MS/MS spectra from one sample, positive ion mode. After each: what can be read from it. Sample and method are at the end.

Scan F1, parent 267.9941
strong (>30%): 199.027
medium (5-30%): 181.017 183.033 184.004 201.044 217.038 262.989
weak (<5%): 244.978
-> Likely metal adduct ion. RT = 219 s

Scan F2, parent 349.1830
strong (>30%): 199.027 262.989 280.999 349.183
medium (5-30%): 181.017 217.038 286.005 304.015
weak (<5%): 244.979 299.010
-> Composition C14H30NaO8+; not identified further. Another ion of the same compound would help confirm this. Much of the strong signal is not assigned to this ion. RT = 219 s

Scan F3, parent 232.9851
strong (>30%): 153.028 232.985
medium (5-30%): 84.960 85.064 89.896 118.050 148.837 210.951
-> Losses from the precursor: SO3 to 153.028. No formula scored well. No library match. RT = 219 s

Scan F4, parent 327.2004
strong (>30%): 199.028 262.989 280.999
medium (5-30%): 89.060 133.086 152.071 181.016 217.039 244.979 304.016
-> Best ion formula, uncertain: C14H31O8+. Much of the strong signal is not assigned to this ion. RT = 222 s

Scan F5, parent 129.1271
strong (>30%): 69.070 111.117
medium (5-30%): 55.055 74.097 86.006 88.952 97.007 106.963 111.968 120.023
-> C8H17O+; most likely C8H16O as [M+H]+. No structure assigned. RT = 222 s.
Chance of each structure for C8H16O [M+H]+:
- 0.11 3,4-Dimethylcyclohexanol, CC1CCC(O)CC1C
- 0.08 2,4-dimethyl-Cyclohexanol, CC1CCC(O)C(C)C1
- 0.06 3,5-dimethylcyclohexanol, CC1CC(C)CC(O)C1
- 0.75 none of these
Fragment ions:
- 55.055 = C4H7+ (C4H10O lost)
- 69.070 = C5H9+ (C3H8O lost)
- 111.117 = C8H15+ (H2O lost)

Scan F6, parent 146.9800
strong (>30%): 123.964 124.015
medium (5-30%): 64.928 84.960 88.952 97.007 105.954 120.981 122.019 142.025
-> No formula scored well. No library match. RT = 224 s

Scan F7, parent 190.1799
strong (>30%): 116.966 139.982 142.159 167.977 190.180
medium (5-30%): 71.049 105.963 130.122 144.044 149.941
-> Best ion formula, uncertain: C10H24NO2+. This spectrum alone may not be enough to confirm it. Much of the strong signal is not assigned to this ion. RT = 226 s

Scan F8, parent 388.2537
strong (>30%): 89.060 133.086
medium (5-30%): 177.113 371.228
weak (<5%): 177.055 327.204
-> Tentatively Octaethylene glycol, OCCOCCOCCOCCOCCOCCOCCOCCO (C16H34O9, [M+NH4]+). RT = 229 s.
Chance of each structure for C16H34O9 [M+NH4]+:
- 0.70 Octaethylene glycol, OCCOCCOCCOCCOCCOCCOCCOCCO
- 0.30 none of these
Fragment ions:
- 89.060 = C4H9O2+
- 133.086 = C6H13O3+
- 177.113 = C8H17O4+
- 371.228 = C16H35O9+ (NH3 lost)

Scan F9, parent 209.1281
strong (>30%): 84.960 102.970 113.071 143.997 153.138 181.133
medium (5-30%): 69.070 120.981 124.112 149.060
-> Best ion formula, uncertain: C11H17N2O2+. RT = 230 s.
Fragment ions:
- 69.070 = C5H9+ (C6H8N2O2 lost)
- 113.071 = C5H9N2O+ (C6H8O lost)
- 124.112 = C8H14N+ (C3H3NO2 lost)
- 149.060 = C9H9O2+ (C2H8N2 lost)
- 153.138 = C9H17N2+ (C2O2 lost)
- 181.133 = C10H17N2O+ (CO lost)

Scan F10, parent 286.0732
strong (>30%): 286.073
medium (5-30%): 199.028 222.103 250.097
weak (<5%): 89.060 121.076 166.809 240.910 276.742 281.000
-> C15H13ClN3O+; most likely C15H12ClN3O as [M+H]+. No structure assigned. RT = 230 s.
Chance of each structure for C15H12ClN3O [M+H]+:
- 0.49 7-Aminoclonazepam, Nc1ccc2c(c1)C(c1ccccc1Cl)=NCC(=O)N2
- 0.51 none of these
Fragment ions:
- 121.076 = C7H9N2+ (C8H4ClNO lost)
- 222.103 = C14H12N3+ (CHClO lost)
- 250.097 = C15H12N3O+ (HCl lost)
- 286.073 = C15H13ClN3O+ precursor

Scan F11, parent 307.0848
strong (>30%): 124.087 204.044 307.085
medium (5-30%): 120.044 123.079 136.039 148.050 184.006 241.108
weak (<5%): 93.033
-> Likely Cc1cc(C)nc(NS(=O)(=O)c2ccc(NC=O)cc2)n1 (C13H14N4O3S, [M+H]+). RT = 231 s.
Chance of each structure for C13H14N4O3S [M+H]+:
- 0.73 Cc1cc(C)nc(NS(=O)(=O)c2ccc(NC=O)cc2)n1
- 0.27 none of these
Fragment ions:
- 93.033 = C6H5O+
- 120.044 = C7H6NO+ from *c1ccc(NC=O)cc1
- 123.079 = C6H9N3+•
- 124.087 = C6H10N3+ from *Nc1nc(C)cc(C)n1
- 136.039 = C7H6NO2+ (C6H9N3OS lost)
- 148.050 = C7H6N3O+ (C6H9NO2S lost)
- 184.006 = C7H6NO3S+ from *S(=O)(=O)c1ccc(NC=O)cc1
- 204.044 = C6H10N3O3S+ (C7H5N lost)
- 241.108 = C13H13N4O+ (H2O2S lost)
- 307.085 = C13H15N4O3S+ precursor

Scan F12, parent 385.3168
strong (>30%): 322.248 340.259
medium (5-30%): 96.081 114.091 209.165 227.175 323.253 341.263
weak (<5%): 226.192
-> Losses from the precursor: C2H7N to 340.259. Ranked ion formulas (unconfirmed): C20H41N4O3+ (score 0.73, explains 82%). The first would be C20H40N4O3 as [M+H]+. If C20H41N4O3+: assigned ions: 340.259 C18H34N3O3+, 322.248 C18H32N3O2+, 227.175 C12H23N2O2+, 209.165 C12H21N2O+, 114.091 C6H12NO+, 96.081 C6H10N+. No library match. RT = 232 s

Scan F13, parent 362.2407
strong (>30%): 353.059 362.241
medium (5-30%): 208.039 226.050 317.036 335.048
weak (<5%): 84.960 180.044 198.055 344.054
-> Composition C18H33N3NaO3+; not identified further. Another ion of the same compound would help confirm this. Much of the strong signal is not assigned to this ion. RT = 233 s

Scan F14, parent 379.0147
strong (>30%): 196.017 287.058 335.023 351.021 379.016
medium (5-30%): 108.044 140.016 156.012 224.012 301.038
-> Losses from the precursor: CO to 351.021. Small ions: 108.044 C6H6NO+. No formula scored well. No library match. RT = 234 s

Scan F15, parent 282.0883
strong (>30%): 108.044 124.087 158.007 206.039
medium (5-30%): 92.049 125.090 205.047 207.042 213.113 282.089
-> Small ions: 124.087 C6H10N3+, 108.044 C6H6NO+, 92.049 C6H6N+. No formula scored well. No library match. RT = 234 s

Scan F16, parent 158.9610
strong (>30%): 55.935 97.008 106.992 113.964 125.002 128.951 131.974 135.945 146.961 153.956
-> Likely inorganic or metal-containing ion. RT = 236 s

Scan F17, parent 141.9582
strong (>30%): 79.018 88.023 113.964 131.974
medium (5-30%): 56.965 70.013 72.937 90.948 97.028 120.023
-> Likely inorganic or metal-containing ion. RT = 236 s

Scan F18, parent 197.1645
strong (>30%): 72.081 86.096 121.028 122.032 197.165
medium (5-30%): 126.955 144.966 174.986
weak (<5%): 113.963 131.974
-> Best ion formula, uncertain: C11H21N2O+. This spectrum alone may not be enough to confirm it. RT = 238 s

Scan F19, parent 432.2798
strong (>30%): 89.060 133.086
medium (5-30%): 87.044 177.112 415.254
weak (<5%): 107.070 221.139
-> Likely Nonaethylene glycol, OCCOCCOCCOCCOCCOCCOCCOCCOCCO (C18H38O10, [M+NH4]+). RT = 240 s.
Chance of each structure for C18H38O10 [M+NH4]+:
- 0.78 Nonaethylene glycol, OCCOCCOCCOCCOCCOCCOCCOCCOCCO
- 0.22 none of these
Fragment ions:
- 87.044 = C4H7O2+
- 89.060 = C4H9O2+ from *CCOCCO
- 133.086 = C6H13O3+ from *CCOCCOCCO
- 177.112 = C8H17O4+ from *CCOCCOCCOCCO
- 415.254 = C18H39O10+ (NH3 lost)

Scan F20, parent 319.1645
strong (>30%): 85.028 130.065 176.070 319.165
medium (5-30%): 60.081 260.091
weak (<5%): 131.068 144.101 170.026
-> Tentatively C[N+](C)(C)CC(CC(=O)[O-])OC(=O)Cc1c[nH]c2ccccc12 (C17H22N2O4, [M+H]+). RT = 241 s.
Chance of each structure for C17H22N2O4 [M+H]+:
- 0.63 C[N+](C)(C)CC(CC(=O)[O-])OC(=O)Cc1c[nH]c2ccccc12
- 0.37 none of these
Fragment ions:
- 60.081 = C3H10N+
- 85.028 = C4H5O2+
- 130.065 = C9H8N+ (C8H15NO4 lost)
- 176.070 = C10H10NO2+ (C7H13NO2 lost)
- 260.091 = C14H14NO4+ (C3H9N lost)
- 319.165 = C17H23N2O4+ precursor

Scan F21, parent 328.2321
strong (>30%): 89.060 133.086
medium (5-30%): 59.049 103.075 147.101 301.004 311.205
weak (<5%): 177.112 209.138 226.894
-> Tentatively COCCOCCOCCOCCOCCOCCOC (C14H30O7, [M+NH4]+). Class: Organooxygen compounds. RT = 243 s.
Chance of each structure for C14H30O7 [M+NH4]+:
- 0.60 COCCOCCOCCOCCOCCOCCOC
- 0.40 none of these
Fragment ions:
- 59.049 = C3H7O+
- 89.060 = C4H9O2+
- 103.075 = C5H11O2+
- 133.086 = C6H13O3+ (C8H21NO4 lost)
- 147.101 = C7H15O3+ (C7H19NO4 lost)

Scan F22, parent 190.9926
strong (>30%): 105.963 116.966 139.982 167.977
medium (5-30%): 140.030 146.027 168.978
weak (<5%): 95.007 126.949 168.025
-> Likely inorganic or metal-containing ion. RT = 243 s

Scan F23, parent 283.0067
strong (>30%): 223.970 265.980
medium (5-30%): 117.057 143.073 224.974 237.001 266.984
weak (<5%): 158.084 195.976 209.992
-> Tentatively 5-Bromo-tryptophan, NC(Cc1c[nH]c2ccc(Br)cc12)C(=O)O or a related isomer (C11H11BrN2O2, [M+H]+). RT = 246 s.
Chance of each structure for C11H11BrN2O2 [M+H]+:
- 0.22 5-Bromo-tryptophan, NC(Cc1c[nH]c2ccc(Br)cc12)C(=O)O
- 0.18 2-amino-3-(6-bromo-1H-indol-3-yl)propanoic acid, NC(Cc1c[nH]c2cc(Br)ccc12)C(=O)O
- 0.60 none of these
Fragment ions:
- 117.057 = C8H7N+•
- 143.073 = C10H9N+•
- 209.992 = C9H9BrN+ (C2H3NO2 lost)
- 223.970 = C9H7BrNO+ (C2H5NO lost)
- 237.001 = C10H10BrN2+ (CH2O2 lost)
- 265.980 = C11H9BrNO2+ (NH3 lost)

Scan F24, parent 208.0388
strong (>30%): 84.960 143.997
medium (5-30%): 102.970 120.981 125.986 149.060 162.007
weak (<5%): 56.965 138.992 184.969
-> Reads as calcium adduct ion (CaC7H10N3O2+). RT = 247 s

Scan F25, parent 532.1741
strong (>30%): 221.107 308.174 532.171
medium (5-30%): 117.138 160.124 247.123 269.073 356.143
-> C25H30N3O8S+; most likely C25H29N3O8S as [M+H]+. No structure assigned. Class: Benzothiazepines. RT = 255 s.
Chance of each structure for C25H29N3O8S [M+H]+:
- 0.13 O=C(O)C1OC(OCCN2CCN(C3=Nc4ccccc4[S+]([O-])c4ccccc43)CC2)C(O)C(O)C1O (in silico)
- 0.87 none of these
Fragment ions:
- 117.138 = C6H17N2+
- 221.107 = C15H13N2+
- 247.123 = C17H15N2+
- 269.073 = C15H13N2OS+
- 308.174 = C19H22N3O+
- 356.143 = C19H22N3O2S+ (C6H8O6 lost)
- 532.171 = C25H30N3O8S+ precursor

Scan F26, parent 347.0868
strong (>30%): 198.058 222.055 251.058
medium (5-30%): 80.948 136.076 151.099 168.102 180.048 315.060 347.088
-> Tentatively COC(=O)c1c(C)nc(CO)c(C(=O)O)c1-c1ccccc1[N+](=O)[O-] or a related isomer (C16H14N2O7, [M+H]+). A better scan would help confirm this. RT = 270 s.
Chance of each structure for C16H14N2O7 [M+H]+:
- 0.28 COC(=O)c1c(C)nc(CO)c(C(=O)O)c1-c1ccccc1[N+](=O)[O-]
- 0.03 COC(=O)c1c(C)nc(CO)c(C(=O)O)c1-c1cccc([N+](=O)[O-])c1 (in silico)
- 0.69 none of these
Fragment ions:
- 136.076 = C8H10NO+
- 222.055 = C14H8NO2+ (C2H7NO5 lost)
- 251.058 = C15H9NO3+•
- 315.060 = C15H11N2O6+ (CH4O lost)
- 347.088 = C16H15N2O7+ precursor

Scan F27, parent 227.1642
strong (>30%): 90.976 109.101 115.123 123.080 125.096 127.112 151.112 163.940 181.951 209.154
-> C13H23O3+; most likely C13H22O3 as [M+H]+. No structure assigned. A better scan would help confirm this. RT = 273 s.
Chance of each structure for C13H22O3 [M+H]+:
- 0.17 6,6-dimethyl-2,5,10-undecanetrione, CC(=O)CCCC(C)(C)C(=O)CCC(C)=O
- 0.83 none of these
Fragment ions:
- 109.101 = C8H13+ (C5H10O3 lost)
- 123.080 = C8H11O+ (C5H12O2 lost)
- 125.096 = C8H13O+ (C5H10O2 lost)
- 127.112 = C8H15O+ (C5H8O2 lost)
- 151.112 = C10H15O+ (C3H8O2 lost)
- 209.154 = C13H21O2+ (H2O lost)

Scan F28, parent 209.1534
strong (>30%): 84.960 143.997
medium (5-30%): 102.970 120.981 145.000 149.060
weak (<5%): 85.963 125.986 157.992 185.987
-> Composition C13H21O2+; not identified further. Another ion of the same compound would help confirm this. Much of the strong signal is not assigned to this ion. RT = 274 s

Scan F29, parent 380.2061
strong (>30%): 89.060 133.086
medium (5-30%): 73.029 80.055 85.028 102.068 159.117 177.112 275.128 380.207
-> Best ion formula, uncertain: C20H30NO6+. RT = 275 s.
Fragment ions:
- 73.029 = C3H5O2+
- 85.028 = C4H5O2+
- 89.060 = C4H9O2+
- 133.086 = C6H13O3+
- 159.117 = C12H15+
- 177.112 = C8H17O4+
- 275.128 = C16H19O4+ (C4H11NO2 lost)
- 380.207 = C20H30NO6+ precursor

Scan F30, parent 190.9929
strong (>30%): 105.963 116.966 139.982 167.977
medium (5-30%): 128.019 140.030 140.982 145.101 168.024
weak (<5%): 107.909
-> Likely inorganic or metal-containing ion. RT = 276 s

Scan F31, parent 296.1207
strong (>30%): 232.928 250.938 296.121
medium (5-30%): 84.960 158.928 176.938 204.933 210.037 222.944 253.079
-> Composition C17H18N3S+; not identified further. Much of the strong signal is not assigned to this ion. RT = 276 s

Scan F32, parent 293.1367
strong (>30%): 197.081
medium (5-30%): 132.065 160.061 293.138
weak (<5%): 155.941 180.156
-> Small ions: 132.065 C5H10NO3+. No formula scored well. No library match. RT = 281 s

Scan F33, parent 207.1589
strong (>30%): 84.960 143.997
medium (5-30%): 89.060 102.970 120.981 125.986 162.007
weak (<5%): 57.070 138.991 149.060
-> Best ion formula, uncertain: C10H23O4+. Another ion of the same compound would help confirm this. Much of the strong signal is not assigned to this ion. RT = 285 s

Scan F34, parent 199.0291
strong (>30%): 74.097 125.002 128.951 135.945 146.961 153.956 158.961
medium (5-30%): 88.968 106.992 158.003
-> Likely inorganic or metal-containing ion. RT = 286 s

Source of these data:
Organism or sample type: Homo sapiens
Acquired on: Q Exactive
Study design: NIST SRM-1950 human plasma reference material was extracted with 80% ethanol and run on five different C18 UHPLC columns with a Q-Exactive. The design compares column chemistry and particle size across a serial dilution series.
Material: serum (NIST SRM 1950)
Extract: 80% ethanol
Dose: dilution factor 1
Method: Luna 1.6 um C18 Polar
Project: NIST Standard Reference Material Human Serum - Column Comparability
